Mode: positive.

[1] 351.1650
83.050,8% C5H7O+
87.045,8% C4H7O2+
101.061,6% C5H9O2+
111.046,59% C6H7O2+
112.049,6%
129.056,7% C6H9O3+
155.070,84% C8H11O3+
165.995,5%
173.081,83% C8H13O4+
174.086,8%
201.001,6%
217.107,100% C10H17O5+
218.113,21%
323.315,5%
Annotation: Tentative composition C15H27O9+. RT = 7 s.
Ranked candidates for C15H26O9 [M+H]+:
  O=C(O)CCCCC(=O)OCCOCCOCCOCCC(=O)O 0.16
  COC(=O)COCCOCCOCCOC(=O)CCCCC(=O)O 0.06
  none of these 0.78

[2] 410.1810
178.089,30% C10H12NO2+
204.102,34% C12H14NO2+
228.105,22% C14H14NO2+
256.096,26%
272.091,20%
300.087,47%
304.118,32% C16H18NO5+
318.139,19% C17H20NO5+
332.118,31% C17H18NO6+
346.129,27% C18H20NO6+
350.160,100% C18H24NO6+
351.164,23%
378.154,41% C19H24NO7+
382.186,58% C19H28NO7+
Annotation: Likely formula C20H27NO8 ([M+H]+, ion C20H28NO8+). RT = 208 s

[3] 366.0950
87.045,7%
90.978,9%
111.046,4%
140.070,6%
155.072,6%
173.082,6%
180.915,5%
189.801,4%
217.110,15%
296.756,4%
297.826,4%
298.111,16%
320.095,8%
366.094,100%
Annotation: By mass alone: 111.046 C6H7O2+, 87.045 C4H7O2+. Formula: undetermined. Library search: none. RT = 215 s

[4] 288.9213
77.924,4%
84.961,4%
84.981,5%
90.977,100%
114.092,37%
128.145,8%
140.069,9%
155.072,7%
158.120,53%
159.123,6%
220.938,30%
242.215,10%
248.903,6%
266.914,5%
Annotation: Formula: undetermined. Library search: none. RT = 229 s

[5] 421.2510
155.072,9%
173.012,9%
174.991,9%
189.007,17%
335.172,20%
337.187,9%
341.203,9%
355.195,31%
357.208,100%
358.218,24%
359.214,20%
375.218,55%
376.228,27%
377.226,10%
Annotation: Precursor loses CH3NO to 376.228. Formula: undetermined. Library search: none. RT = 376 s

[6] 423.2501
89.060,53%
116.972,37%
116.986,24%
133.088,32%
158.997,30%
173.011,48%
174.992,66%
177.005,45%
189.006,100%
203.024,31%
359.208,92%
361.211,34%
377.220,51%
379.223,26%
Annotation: By mass alone: 89.060 C4H9O2+. Commonly read as 89.060 (polyethylene glycol unit), though other structures fit. Formula: undetermined. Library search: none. RT = 443 s

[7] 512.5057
85.102,6% C6H13+
88.077,8% C4H10NO+
89.061,31%
102.093,8% C5H12NO+
133.087,17%
200.237,46% C13H30N+
233.886,5%
256.263,74% C16H34NO+
257.270,8%
283.262,69% C18H35O2+
284.270,15%
365.836,4%
386.747,4%
512.503,100% precursor
Annotation: Tentative composition C32H66NO3+. RT = 484 s

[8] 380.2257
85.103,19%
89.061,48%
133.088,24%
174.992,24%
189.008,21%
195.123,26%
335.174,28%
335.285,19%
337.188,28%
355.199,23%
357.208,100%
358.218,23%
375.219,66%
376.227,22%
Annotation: By mass alone: 89.061 C4H9O2+, 85.103 C6H13+. Commonly read as 89.061 (polyethylene glycol unit), though other structures fit. Formula: undetermined. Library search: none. RT = 541 s

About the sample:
Acquired on: Q Exactive
Preparation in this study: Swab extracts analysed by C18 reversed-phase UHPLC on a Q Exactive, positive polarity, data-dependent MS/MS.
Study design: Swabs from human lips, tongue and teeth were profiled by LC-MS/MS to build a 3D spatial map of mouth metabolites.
Run type: standard
Method: C18 RP-UHPLC, Q Exactive, positive mode
Title: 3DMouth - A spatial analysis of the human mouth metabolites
Tags: Human, Swab, Mouth, Teeth
Repository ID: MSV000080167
